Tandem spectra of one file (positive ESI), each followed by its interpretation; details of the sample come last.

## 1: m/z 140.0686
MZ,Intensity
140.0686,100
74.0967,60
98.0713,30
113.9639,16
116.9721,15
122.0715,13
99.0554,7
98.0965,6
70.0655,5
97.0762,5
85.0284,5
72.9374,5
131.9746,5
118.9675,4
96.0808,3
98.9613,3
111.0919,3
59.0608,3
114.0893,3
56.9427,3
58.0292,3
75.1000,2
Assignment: Small ions: 99.0554 C4H7N2O+, 98.0713 C4H8N3+, 96.0808 C6H10N+, 85.0284 C4H5O2+, 70.0655 C4H8N+, 59.0608 C2H7N2+. RT = 6.7 min

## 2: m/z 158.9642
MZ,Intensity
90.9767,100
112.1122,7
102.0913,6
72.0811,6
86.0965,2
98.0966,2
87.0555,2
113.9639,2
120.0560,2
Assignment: No confident match or formula. RT = 6.7 min

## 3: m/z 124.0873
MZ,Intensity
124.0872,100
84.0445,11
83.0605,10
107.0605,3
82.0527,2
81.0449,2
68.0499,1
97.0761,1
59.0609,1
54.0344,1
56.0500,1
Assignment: Ion formula C6H10N3+; adduct and structure open. RT = 6.7 min.
Assigned peaks: 124.0872 C6H10N3+ precursor; 107.0605 C6H7N2+ loss of NH3; 97.0761 C5H9N2+ loss of HCN; 83.0605 C4H7N2+ loss of C2H3N; 81.0449 C4H5N2+ loss of C2H5N; 68.0499 C4H6N+ loss of C2H4N2; 59.0609 C2H7N2+ loss of C4H3N; 56.0500 C3H6N+ loss of C3H4N2; 54.0344 C3H4N+ loss of C3H6N2

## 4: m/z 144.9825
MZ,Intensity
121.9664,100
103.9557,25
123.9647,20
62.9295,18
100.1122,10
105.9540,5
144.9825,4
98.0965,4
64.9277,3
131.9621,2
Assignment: Likely inorganic or metal-containing ion. RT = 6.7 min

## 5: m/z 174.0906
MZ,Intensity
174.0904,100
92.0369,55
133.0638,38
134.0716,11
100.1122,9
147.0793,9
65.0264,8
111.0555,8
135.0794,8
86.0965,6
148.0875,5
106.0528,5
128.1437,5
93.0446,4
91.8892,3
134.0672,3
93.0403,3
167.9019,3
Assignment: Losses from the precursor: HCN to 147.0793. Small ions: 134.0716 C7H8N3+, 100.1122 C6H14N+, 86.0965 C5H12N+. RT = 6.7 min

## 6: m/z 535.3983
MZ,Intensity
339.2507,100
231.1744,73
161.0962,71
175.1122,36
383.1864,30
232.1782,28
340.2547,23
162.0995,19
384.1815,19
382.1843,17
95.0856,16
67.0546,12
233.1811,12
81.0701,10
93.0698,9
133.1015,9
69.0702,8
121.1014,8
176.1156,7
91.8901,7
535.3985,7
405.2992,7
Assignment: Small ions: 133.1015 C10H13+, 121.1014 C9H13+, 95.0856 C7H11+, 93.0698 C7H9+, 81.0701 C6H9+, 69.0702 C5H9+, 67.0546 C5H7+. RT = 6.7 min

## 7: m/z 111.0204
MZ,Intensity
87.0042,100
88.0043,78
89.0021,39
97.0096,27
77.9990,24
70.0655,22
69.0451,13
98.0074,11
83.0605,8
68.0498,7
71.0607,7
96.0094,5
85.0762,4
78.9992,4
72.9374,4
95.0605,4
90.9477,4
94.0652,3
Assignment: No confident match or formula. RT = 6.7 min

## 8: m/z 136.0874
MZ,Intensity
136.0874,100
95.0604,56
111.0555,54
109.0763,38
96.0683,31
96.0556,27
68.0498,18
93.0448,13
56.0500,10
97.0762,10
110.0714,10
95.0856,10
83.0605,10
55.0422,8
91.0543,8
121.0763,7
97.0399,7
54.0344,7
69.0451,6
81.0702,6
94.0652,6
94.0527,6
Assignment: Tentative composition C7H10N3+. RT = 6.8 min.
Assigned peaks: 136.0874 C7H10N3+ precursor; 110.0714 C5H8N3+ loss of C2H2; 109.0763 C6H9N2+ loss of HCN; 97.0762 C5H9N2+ loss of C2HN; 96.0556 C4H6N3+ loss of C3H4; 95.0604 C5H7N2+ loss of C2H3N; 94.0652 C6H8N+ loss of CH2N2; 94.0527 C5H6N2+•; 93.0448 C5H5N2+ loss of C2H5N; 83.0605 C4H7N2+ loss of C3H3N; 81.0702 C6H9+ loss of CHN3; 69.0451 C3H5N2+ loss of C4H5N; 68.0498 C4H6N+ loss of C3H4N2; 56.0500 C3H6N+ loss of C4H4N2; 54.0344 C3H4N+ loss of C4H6N2

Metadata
Source: Homo sapiens
Acquired on: Q Exactive
Study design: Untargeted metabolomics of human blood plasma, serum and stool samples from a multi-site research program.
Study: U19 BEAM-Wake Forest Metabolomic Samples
